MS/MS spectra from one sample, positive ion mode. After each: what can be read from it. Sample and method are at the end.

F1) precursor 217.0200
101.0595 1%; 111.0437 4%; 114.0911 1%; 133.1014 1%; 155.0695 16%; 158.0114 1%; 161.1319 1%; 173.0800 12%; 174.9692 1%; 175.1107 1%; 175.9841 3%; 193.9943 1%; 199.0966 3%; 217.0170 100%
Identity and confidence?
Formula: undetermined. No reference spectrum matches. Retention 28.8 min.

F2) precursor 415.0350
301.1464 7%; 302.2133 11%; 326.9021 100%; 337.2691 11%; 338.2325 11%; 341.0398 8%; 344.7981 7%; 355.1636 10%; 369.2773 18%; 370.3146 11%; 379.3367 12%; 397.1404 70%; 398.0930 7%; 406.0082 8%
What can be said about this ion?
Likely inorganic or metal-containing ion. This scan alone may not settle the call. Confidence 0.78. Retention 29.2 min.

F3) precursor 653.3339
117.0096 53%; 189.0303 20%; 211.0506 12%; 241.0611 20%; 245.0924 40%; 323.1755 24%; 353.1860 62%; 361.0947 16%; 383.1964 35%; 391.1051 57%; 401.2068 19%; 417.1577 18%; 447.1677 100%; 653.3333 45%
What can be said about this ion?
Best ion formula, uncertain: C34H55O8P2+. Confidence 0.57. Retention 28.8 min.

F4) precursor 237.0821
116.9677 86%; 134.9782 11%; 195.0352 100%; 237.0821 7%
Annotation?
Probably not a sample metabolite as such: calcium adduct ion, CaC8H21O3S+. Confidence 0.93. Retention 28.3 min.

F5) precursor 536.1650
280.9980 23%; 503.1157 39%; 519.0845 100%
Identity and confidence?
Likely siloxane background ion. This scan alone may not settle the call. Confidence 0.93. Retention 28.5 min.

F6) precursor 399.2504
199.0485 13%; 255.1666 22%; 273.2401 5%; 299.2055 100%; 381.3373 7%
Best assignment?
Composition C18H40O7P+; not identified further. This scan alone may not settle the call. Retention 28.5 min.

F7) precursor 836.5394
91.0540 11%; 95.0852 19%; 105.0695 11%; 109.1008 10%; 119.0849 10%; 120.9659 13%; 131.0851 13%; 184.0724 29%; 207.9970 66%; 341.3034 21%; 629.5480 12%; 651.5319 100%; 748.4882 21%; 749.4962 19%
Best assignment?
A weak lead: PS 40:6, C46H78NO10P, [M+H]+. Confidence 0.68. Retention 29.1 min.

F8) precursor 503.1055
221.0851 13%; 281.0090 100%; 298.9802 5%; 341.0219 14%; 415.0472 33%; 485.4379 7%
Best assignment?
Likely siloxane background ion. This scan alone may not settle the call. Confidence 0.93. Retention 29.2 min.

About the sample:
Organism or sample type: Mus musculus
Mass spectrometer: LTQ Orbitrap Velos
Material: lung
Method: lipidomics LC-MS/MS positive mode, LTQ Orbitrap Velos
Time: 4 days
Treatment: mock infection (PBS)
Dataset: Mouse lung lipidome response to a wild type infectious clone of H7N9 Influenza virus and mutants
